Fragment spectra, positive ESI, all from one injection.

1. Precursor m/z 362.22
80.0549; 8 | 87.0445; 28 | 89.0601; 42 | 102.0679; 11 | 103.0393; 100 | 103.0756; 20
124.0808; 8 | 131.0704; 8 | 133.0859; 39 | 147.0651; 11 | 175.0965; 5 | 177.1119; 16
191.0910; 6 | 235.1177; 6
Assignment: Low-mass fragments fit 103.0393 C4H7O3+, 89.0601 C4H9O2+, 87.0445 C4H7O2+. RT = 215 s

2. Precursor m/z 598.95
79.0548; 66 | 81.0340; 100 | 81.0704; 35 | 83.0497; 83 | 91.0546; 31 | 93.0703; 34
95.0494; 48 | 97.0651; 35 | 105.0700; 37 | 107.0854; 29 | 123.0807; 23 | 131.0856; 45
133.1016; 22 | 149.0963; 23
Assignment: Low-mass fragments fit 133.1016 C10H13+, 131.0856 C10H11+, 107.0854 C8H11+, 105.0700 C8H9+, 93.0703 C7H9+, 91.0546 C7H7+, 81.0704 C6H9+, 79.0548 C6H7+. RT = 213 s

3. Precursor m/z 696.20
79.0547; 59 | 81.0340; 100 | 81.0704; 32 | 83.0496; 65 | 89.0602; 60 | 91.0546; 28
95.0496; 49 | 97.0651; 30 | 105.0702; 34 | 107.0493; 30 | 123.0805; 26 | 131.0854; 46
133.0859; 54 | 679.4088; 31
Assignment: Low-mass fragments fit 131.0854 C10H11+, 105.0702 C8H9+, 91.0546 C7H7+, 89.0602 C4H9O2+, 81.0704 C6H9+, 79.0547 C6H7+. RT = 217 s

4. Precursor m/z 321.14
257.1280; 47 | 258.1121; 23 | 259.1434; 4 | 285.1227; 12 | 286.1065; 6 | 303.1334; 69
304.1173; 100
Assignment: Unknown. RT = 223 s

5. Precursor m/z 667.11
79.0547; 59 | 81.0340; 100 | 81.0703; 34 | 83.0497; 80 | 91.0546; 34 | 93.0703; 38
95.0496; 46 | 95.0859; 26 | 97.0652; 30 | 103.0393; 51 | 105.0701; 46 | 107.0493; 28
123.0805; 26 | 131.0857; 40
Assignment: Low-mass fragments fit 131.0857 C10H11+, 105.0701 C8H9+, 103.0393 C4H7O3+, 95.0859 C7H11+, 93.0703 C7H9+, 91.0546 C7H7+, 81.0703 C6H9+, 79.0547 C6H7+. RT = 216 s

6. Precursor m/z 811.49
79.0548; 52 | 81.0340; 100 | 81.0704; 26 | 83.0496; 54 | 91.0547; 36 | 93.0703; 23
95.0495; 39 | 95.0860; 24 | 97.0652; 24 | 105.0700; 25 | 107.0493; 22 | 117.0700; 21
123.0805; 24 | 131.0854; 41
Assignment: Low-mass fragments fit 131.0854 C10H11+, 117.0700 C9H9+, 105.0700 C8H9+, 95.0860 C7H11+, 93.0703 C7H9+, 91.0547 C7H7+, 81.0704 C6H9+, 79.0548 C6H7+. RT = 215 s

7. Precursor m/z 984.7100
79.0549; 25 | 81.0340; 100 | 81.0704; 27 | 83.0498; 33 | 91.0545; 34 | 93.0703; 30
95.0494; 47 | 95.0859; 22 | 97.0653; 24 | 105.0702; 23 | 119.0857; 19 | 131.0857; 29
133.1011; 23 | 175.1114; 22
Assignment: Low-mass fragments fit 133.1011 C10H13+, 131.0857 C10H11+, 119.0857 C9H11+, 105.0702 C8H9+, 95.0859 C7H11+, 93.0703 C7H9+, 91.0545 C7H7+, 83.0498 C5H7O+, 81.0704 C6H9+, 79.0549 C6H7+. RT = 217 s

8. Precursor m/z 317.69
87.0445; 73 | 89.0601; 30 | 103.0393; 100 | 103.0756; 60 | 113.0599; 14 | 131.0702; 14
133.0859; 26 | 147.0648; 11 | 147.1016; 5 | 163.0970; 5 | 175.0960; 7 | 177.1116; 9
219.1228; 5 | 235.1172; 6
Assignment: Low-mass fragments fit 103.0393 C4H7O3+, 89.0601 C4H9O2+, 87.0445 C4H7O2+. RT = 213 s

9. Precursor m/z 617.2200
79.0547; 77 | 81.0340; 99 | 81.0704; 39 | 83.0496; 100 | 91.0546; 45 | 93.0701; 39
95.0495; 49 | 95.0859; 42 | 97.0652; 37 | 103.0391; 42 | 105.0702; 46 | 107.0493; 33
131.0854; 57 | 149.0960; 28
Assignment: Low-mass fragments fit 131.0854 C10H11+, 105.0702 C8H9+, 103.0391 C4H7O3+, 95.0859 C7H11+, 93.0701 C7H9+, 91.0546 C7H7+, 81.0704 C6H9+, 79.0547 C6H7+. RT = 222 s

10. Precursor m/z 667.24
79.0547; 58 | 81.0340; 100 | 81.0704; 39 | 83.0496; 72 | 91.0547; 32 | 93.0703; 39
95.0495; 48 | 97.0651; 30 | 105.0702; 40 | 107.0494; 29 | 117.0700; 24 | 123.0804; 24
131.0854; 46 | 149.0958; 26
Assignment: Low-mass fragments fit 131.0854 C10H11+, 117.0700 C9H9+, 105.0702 C8H9+, 93.0703 C7H9+, 91.0547 C7H7+, 81.0704 C6H9+, 79.0547 C6H7+. RT = 218 s

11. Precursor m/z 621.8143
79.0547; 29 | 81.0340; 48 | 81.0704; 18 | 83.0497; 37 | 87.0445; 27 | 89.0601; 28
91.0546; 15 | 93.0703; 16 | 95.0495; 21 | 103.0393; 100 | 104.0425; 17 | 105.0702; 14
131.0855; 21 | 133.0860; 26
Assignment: Low-mass fragments fit 131.0855 C10H11+, 105.0702 C8H9+, 103.0393 C4H7O3+, 93.0703 C7H9+, 91.0546 C7H7+, 89.0601 C4H9O2+, 87.0445 C4H7O2+, 81.0704 C6H9+, 79.0547 C6H7+. RT = 219 s

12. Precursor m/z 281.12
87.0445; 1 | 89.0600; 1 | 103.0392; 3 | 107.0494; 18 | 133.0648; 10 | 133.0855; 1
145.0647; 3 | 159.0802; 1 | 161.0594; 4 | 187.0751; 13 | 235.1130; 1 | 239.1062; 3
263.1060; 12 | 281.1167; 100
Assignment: Low-mass fragments fit 103.0392 C4H7O3+, 89.0600 C4H9O2+. RT = 220 s

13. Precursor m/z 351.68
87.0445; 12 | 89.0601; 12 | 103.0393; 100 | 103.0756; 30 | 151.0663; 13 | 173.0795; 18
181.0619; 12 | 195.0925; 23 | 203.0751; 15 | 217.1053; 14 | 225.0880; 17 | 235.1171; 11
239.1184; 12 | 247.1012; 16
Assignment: Low-mass fragments fit 103.0393 C4H7O3+, 89.0601 C4H9O2+, 87.0445 C4H7O2+. RT = 212 s

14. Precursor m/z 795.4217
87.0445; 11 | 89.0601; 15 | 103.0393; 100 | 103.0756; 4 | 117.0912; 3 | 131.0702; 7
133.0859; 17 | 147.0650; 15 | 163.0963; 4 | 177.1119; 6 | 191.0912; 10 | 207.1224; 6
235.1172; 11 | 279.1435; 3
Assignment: Low-mass fragments fit 103.0393 C4H7O3+, 89.0601 C4H9O2+, 87.0445 C4H7O2+. RT = 222 s

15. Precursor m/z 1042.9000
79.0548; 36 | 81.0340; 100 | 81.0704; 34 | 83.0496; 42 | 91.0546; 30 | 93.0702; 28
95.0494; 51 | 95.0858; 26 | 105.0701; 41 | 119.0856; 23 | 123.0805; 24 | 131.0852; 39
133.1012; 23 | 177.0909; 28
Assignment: Low-mass fragments fit 133.1012 C10H13+, 131.0852 C10H11+, 119.0856 C9H11+, 105.0701 C8H9+, 95.0858 C7H11+, 93.0702 C7H9+, 91.0546 C7H7+, 81.0704 C6H9+, 79.0548 C6H7+. RT = 217 s

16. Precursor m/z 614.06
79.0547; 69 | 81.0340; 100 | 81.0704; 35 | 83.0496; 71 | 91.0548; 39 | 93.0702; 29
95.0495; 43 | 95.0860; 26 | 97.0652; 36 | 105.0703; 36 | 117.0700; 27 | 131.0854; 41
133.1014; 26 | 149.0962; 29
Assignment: Low-mass fragments fit 133.1014 C10H13+, 131.0854 C10H11+, 117.0700 C9H9+, 105.0703 C8H9+, 95.0860 C7H11+, 93.0702 C7H9+, 91.0548 C7H7+, 81.0704 C6H9+, 79.0547 C6H7+. RT = 222 s

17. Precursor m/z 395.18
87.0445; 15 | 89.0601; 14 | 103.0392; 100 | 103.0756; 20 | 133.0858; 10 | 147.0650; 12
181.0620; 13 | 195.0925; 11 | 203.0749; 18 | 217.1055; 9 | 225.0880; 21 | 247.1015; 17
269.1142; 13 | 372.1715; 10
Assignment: Low-mass fragments fit 103.0392 C4H7O3+, 89.0601 C4H9O2+, 87.0445 C4H7O2+. RT = 220 s

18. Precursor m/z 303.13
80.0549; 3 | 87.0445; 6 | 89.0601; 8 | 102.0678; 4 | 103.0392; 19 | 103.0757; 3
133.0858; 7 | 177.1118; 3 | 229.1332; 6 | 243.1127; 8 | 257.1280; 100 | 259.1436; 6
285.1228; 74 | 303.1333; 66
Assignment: Low-mass fragments fit 103.0392 C4H7O3+, 89.0601 C4H9O2+, 87.0445 C4H7O2+. RT = 216 s

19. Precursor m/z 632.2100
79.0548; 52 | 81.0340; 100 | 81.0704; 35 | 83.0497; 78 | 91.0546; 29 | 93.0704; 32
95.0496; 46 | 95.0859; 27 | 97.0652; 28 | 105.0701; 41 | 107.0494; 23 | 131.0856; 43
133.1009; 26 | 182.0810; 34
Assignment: Low-mass fragments fit 133.1009 C10H13+, 131.0856 C10H11+, 105.0701 C8H9+, 95.0859 C7H11+, 93.0704 C7H9+, 91.0546 C7H7+, 81.0704 C6H9+, 79.0548 C6H7+. RT = 212 s

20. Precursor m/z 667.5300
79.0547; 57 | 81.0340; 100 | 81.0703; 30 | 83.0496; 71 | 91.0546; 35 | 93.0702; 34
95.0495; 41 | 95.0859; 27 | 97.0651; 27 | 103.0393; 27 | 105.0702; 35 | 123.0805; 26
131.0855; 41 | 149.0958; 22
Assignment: Low-mass fragments fit 131.0855 C10H11+, 105.0702 C8H9+, 103.0393 C4H7O3+, 95.0859 C7H11+, 93.0702 C7H9+, 91.0546 C7H7+, 81.0703 C6H9+, 79.0547 C6H7+. RT = 218 s

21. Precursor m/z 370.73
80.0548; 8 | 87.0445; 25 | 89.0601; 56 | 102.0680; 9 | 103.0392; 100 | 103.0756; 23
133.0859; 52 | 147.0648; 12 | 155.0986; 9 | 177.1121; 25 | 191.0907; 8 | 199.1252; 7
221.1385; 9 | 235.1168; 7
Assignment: Low-mass fragments fit 103.0392 C4H7O3+, 89.0601 C4H9O2+, 87.0445 C4H7O2+. RT = 216 s

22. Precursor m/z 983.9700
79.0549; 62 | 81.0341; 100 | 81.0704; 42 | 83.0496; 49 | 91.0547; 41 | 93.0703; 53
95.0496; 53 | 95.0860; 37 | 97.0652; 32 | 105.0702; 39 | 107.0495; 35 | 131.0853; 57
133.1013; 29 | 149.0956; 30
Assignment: Low-mass fragments fit 133.1013 C10H13+, 131.0853 C10H11+, 105.0702 C8H9+, 95.0860 C7H11+, 93.0703 C7H9+, 91.0547 C7H7+, 81.0704 C6H9+, 81.0341 C5H5O+, 79.0549 C6H7+. RT = 218 s

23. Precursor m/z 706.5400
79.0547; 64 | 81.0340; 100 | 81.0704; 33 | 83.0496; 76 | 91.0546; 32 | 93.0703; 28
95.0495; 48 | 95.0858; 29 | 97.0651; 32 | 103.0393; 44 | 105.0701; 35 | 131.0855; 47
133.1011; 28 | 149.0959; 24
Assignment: Low-mass fragments fit 133.1011 C10H13+, 131.0855 C10H11+, 105.0701 C8H9+, 103.0393 C4H7O3+, 95.0858 C7H11+, 93.0703 C7H9+, 91.0546 C7H7+, 81.0704 C6H9+, 79.0547 C6H7+. RT = 215 s

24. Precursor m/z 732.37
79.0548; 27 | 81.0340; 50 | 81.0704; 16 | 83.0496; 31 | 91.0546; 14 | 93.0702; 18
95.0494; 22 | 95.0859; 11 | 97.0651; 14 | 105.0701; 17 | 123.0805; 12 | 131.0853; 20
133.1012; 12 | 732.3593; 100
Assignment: Low-mass fragments fit 133.1012 C10H13+, 131.0853 C10H11+, 105.0701 C8H9+, 95.0859 C7H11+, 93.0702 C7H9+, 91.0546 C7H7+, 81.0704 C6H9+, 79.0548 C6H7+. RT = 217 s

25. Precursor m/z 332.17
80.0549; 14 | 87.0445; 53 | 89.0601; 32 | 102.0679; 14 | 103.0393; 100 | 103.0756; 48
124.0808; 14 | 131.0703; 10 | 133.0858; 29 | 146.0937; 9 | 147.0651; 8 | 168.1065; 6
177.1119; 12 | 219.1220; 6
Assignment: Low-mass fragments fit 103.0393 C4H7O3+, 89.0601 C4H9O2+, 87.0445 C4H7O2+. RT = 220 s

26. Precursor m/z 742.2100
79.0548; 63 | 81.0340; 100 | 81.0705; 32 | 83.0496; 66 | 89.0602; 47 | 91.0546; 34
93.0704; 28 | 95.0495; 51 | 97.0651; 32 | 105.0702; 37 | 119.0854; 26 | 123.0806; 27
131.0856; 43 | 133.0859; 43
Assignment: Low-mass fragments fit 131.0856 C10H11+, 119.0854 C9H11+, 105.0702 C8H9+, 93.0704 C7H9+, 91.0546 C7H7+, 89.0602 C4H9O2+, 81.0705 C6H9+, 79.0548 C6H7+. RT = 216 s

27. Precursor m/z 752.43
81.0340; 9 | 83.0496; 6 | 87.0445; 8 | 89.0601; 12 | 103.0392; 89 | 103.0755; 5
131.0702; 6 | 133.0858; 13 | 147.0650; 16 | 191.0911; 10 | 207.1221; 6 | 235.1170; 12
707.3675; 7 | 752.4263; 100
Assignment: Low-mass fragments fit 103.0392 C4H7O3+, 89.0601 C4H9O2+, 87.0445 C4H7O2+. RT = 215 s

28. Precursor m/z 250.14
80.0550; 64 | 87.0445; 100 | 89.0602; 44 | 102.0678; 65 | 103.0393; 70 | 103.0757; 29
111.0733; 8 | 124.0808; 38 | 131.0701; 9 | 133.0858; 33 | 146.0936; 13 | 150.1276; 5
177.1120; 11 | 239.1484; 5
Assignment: Low-mass fragments fit 103.0393 C4H7O3+, 89.0602 C4H9O2+, 87.0445 C4H7O2+. RT = 216 s

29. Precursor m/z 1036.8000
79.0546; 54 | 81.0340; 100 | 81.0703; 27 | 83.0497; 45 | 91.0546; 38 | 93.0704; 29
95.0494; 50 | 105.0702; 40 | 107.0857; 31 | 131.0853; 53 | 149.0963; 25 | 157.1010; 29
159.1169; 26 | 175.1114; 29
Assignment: Low-mass fragments fit 159.1169 C12H15+, 157.1010 C12H13+, 131.0853 C10H11+, 107.0857 C8H11+, 105.0702 C8H9+, 93.0704 C7H9+, 91.0546 C7H7+, 83.0497 C5H7O+, 81.0703 C6H9+, 79.0546 C6H7+. RT = 219 s

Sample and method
Species: Homo sapiens
Mass spectrometer: Q Exactive
This injection: method: Q Exactive; material: feces
Project: AMG SeedGrant
MassIVE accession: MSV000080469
